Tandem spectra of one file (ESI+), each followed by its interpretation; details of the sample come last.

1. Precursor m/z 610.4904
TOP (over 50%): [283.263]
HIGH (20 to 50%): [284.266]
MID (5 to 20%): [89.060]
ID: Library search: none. Tentative formulas, best first: C32H68NO9+ (79% of fragment height). Top candidate: [M+NH4]+ of C32H64O9. By mass alone: 89.060 C4H9O2+. It comes off at 919 s.

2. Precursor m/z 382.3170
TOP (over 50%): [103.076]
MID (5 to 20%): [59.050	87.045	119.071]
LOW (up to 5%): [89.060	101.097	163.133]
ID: Best ion formula, uncertain: C19H44NO6+. It comes off at 922 s.
Structure candidates for C19H40O6 [M+NH4]+, most likely first: CCCCCCCCOCCOCCOCCOCCOCCOC: 40% | something else: 60%
Assigned peaks: 59.050 = C3H7O+ | 87.045 = C4H7O2+ | 89.060 = C4H9O2+ | 101.097 = C6H13O+ | 103.076 = C5H11O2+ | 119.071 = C5H11O3+ | 163.133 = C8H19O3+

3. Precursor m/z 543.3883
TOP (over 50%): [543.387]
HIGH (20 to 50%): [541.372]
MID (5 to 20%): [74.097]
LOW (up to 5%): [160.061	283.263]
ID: Ion formula C28H56NaO8+; adduct and structure open. This ion alone may not settle the call. It comes off at 923 s.

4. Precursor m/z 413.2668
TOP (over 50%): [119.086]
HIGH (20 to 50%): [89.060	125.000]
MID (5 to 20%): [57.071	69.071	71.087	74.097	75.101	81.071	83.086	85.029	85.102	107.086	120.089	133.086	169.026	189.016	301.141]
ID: Best ion formula, uncertain: C24H38NaO4+. It comes off at 923 s.
Assigned peaks: 57.071 = C4H9+ | 69.071 = C5H9+ | 71.087 = C5H11+ | 81.071 = C6H9+ | 83.086 = C6H11+ | 85.029 = C4H5O2+ | 85.102 = C6H13+ | 107.086 = C8H11+ | 119.086 = C9H11+ | 169.026 = C9H6NaO2+ | 189.016 = C8H6NaO4+

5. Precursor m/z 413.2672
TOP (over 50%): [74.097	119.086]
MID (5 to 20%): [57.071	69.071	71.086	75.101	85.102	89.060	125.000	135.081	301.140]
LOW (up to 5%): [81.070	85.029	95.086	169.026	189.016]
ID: Best ion formula, uncertain: C24H38NaO4+. It comes off at 924 s.
Assigned peaks: 57.071 = C4H9+ | 69.071 = C5H9+ | 71.086 = C5H11+ | 81.070 = C6H9+ | 85.029 = C4H5O2+ | 85.102 = C6H13+ | 95.086 = C7H11+ | 119.086 = C9H11+ | 135.081 = C9H11O+ | 169.026 = C9H6NaO2+ | 189.016 = C8H6NaO4+

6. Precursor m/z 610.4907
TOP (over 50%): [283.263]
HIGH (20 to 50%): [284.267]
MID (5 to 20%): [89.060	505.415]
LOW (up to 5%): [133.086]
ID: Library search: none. Tentative formulas, best first: C32H68NO9+ (68% of fragment height). By mass alone: 89.060 C4H9O2+. It comes off at 926 s.

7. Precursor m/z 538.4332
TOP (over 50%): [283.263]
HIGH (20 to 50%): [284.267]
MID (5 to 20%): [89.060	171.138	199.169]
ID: [M+NH4]+ of C28H56O8; probably CCCCCCCCCCCCCCCC(=O)OCCOCCOCCOCCOCCOCCO or a near isomer. Class: Fatty Acyls. It comes off at 927 s.
Structure candidates for C28H56O8 [M+NH4]+, most likely first: CCCCCCCCCCCCCCCC(=O)OCCOCCOCCOCCOCCOCCO: 70% | something else: 30%
Assigned peaks: 171.138 = C10H19O2+ | 199.169 = C12H23O2+ | 283.263 = C18H35O2+

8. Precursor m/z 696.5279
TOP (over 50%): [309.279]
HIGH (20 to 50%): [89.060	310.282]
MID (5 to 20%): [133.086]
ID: Tentatively CCCCCCCCC=CCCCCCCCC(=O)OCCOCCOCCOCCOCCOCCOCCOCCOCCO or a related isomer (C36H70O11, [M+NH4]+). Class: Fatty Acyls. It comes off at 932 s.
Structure candidates for C36H70O11 [M+NH4]+, most likely first: CCCCCCCCC=CCCCCCCCC(=O)OCCOCCOCCOCCOCCOCCOCCOCCOCCO: 65% | something else: 35%
Assigned peaks: 89.060 = C4H9O2+ | 133.086 = C6H13O3+ | 309.279 = C20H37O2+

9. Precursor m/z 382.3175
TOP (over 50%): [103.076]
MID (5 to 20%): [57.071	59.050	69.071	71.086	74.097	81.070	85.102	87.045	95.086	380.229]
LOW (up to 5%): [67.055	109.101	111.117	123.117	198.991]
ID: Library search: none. No formula scored well. By mass alone: 103.076 C5H11O2+, 95.086 C7H11+, 87.045 C4H7O2+, 85.102 C6H13+, 81.070 C6H9+, 74.097 C4H12N+, 69.071 C5H9+, 59.050 C3H7O+, 57.071 C4H9+. It comes off at 936 s.

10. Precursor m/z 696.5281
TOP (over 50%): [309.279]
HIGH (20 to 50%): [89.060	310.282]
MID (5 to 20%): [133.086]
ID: Tentatively CCCCCCCCC=CCCCCCCCC(=O)OCCOCCOCCOCCOCCOCCOCCOCCOCCO or a related isomer (C36H70O11, [M+NH4]+). Class: Fatty Acyls. It comes off at 938 s.
Structure candidates for C36H70O11 [M+NH4]+, most likely first: CCCCCCCCC=CCCCCCCCC(=O)OCCOCCOCCOCCOCCOCCOCCOCCOCCO: 65% | something else: 35%
Assigned peaks: 89.060 = C4H9O2+ | 133.086 = C6H13O3+ | 309.279 = C20H37O2+

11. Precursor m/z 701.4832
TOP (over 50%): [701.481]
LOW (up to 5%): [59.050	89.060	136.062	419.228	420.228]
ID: Tentatively CCCCCCCCC=CCCCCCCCC(=O)OCCOCCOCCOCCOCCOCCOCCOCCOCCO or a related isomer (C36H70O11, [M+Na]+). This ion alone may not settle the call. It comes off at 938 s.
Assigned peaks: 59.050 = C3H7O+ | 89.060 = C4H9O2+ | 701.481 = C36H70NaO11+ precursor

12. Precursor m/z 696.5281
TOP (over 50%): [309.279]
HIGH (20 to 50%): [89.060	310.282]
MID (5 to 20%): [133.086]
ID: Tentatively CCCCCCCCC=CCCCCCCCC(=O)OCCOCCOCCOCCOCCOCCOCCOCCOCCO or a related isomer (C36H70O11, [M+NH4]+). Class: Fatty Acyls. It comes off at 939 s.
Structure candidates for C36H70O11 [M+NH4]+, most likely first: CCCCCCCCC=CCCCCCCCC(=O)OCCOCCOCCOCCOCCOCCOCCOCCOCCO: 65% | something else: 35%
Assigned peaks: 89.060 = C4H9O2+ | 133.086 = C6H13O3+ | 309.279 = C20H37O2+

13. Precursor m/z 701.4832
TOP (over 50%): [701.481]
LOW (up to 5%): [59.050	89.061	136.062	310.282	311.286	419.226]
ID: Tentatively CCCCCCCCC=CCCCCCCCC(=O)OCCOCCOCCOCCOCCOCCOCCOCCOCCO or a related isomer (C36H70O11, [M+Na]+). This ion alone may not settle the call. It comes off at 940 s.
Assigned peaks: 59.050 = C3H7O+ | 89.061 = C4H9O2+ | 419.226 = C18H36NaO9+ | 701.481 = C36H70NaO11+ precursor

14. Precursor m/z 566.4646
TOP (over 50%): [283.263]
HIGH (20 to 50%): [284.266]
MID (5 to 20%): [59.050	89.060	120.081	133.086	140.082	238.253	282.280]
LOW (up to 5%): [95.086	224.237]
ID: C30H64NO8+; most likely C30H60O8 as [M+NH4]+. No structure assigned. It comes off at 940 s.
Structure candidates for C30H60O8 [M+NH4]+, most likely first: CCCCCCCCCCCCCCCC(=O)OCCOCCOCCOCCOCCOCCOCC: 50% | CCCCCCCCCCCCCCCCCC(=O)OCCOCCOCCOCCOCCOCCO: 5% | something else: 45%
Assigned peaks: 59.050 = C3H7O+ | 95.086 = C7H11+ | 224.237 = C15H30N+ | 238.253 = C16H32N+ | 282.280 = C18H36NO+ | 283.263 = C18H35O2+

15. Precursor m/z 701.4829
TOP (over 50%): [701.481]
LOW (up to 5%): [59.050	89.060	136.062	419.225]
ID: Best ion formula, uncertain: C36H70NaO11+. This ion alone may not settle the call. It comes off at 945 s.

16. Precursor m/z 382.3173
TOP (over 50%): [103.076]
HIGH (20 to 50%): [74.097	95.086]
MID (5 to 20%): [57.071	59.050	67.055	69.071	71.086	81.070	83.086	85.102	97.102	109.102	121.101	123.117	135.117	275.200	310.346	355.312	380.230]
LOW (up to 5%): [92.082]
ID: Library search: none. No formula scored well. By mass alone: 135.117 C10H15+, 123.117 C9H15+, 121.101 C9H13+, 109.102 C8H13+, 103.076 C5H11O2+, 97.102 C7H13+, 95.086 C7H11+, 85.102 C6H13+, 83.086 C6H11+, 81.070 C6H9+, 74.097 C4H12N+, 71.086 C5H11+, 69.071 C5H9+, 67.055 C5H7+, 59.050 C3H7O+. It comes off at 945 s.

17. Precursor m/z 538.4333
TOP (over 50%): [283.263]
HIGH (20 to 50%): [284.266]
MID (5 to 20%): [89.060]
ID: [M+NH4]+ of C28H56O8; probably CCCCCCCCCCCCCCCC(=O)OCCOCCOCCOCCOCCOCCO or a near isomer. Class: Fatty Acyls. It comes off at 945 s.
Structure candidates for C28H56O8 [M+NH4]+, most likely first: CCCCCCCCCCCCCCCC(=O)OCCOCCOCCOCCOCCOCCO: 72% | something else: 28%
Assigned peaks: 283.263 = C18H35O2+

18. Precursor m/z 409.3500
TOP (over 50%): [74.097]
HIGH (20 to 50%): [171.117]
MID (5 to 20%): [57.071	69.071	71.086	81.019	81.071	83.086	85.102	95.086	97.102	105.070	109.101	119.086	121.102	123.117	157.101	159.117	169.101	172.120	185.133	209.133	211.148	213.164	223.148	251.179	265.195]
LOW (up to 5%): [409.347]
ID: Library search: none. No formula scored well. By mass alone: 171.117 C13H15+, 169.101 C13H13+, 157.101 C12H13+, 123.117 C9H15+, 121.102 C9H13+, 119.086 C9H11+, 109.101 C8H13+, 105.070 C8H9+, 97.102 C7H13+, 95.086 C7H11+, 85.102 C6H13+, 83.086 C6H11+, 81.071 C6H9+, 74.097 C4H12N+, 71.086 C5H11+, 69.071 C5H9+, 57.071 C4H9+. It comes off at 946 s.

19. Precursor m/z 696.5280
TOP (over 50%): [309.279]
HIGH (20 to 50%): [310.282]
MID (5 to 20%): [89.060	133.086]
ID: Tentatively CCCCCCCCC=CCCCCCCCC(=O)OCCOCCOCCOCCOCCOCCOCCOCCOCCO or a related isomer (C36H70O11, [M+NH4]+). Class: Fatty Acyls. It comes off at 946 s.
Structure candidates for C36H70O11 [M+NH4]+, most likely first: CCCCCCCCC=CCCCCCCCC(=O)OCCOCCOCCOCCOCCOCCOCCOCCOCCO: 65% | something else: 35%
Assigned peaks: 89.060 = C4H9O2+ | 133.086 = C6H13O3+ | 309.279 = C20H37O2+

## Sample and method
Organism: Theonella swinhoei
Instrument: Q Exactive
Material: whole sponge
Strain: yellow chemotype
Data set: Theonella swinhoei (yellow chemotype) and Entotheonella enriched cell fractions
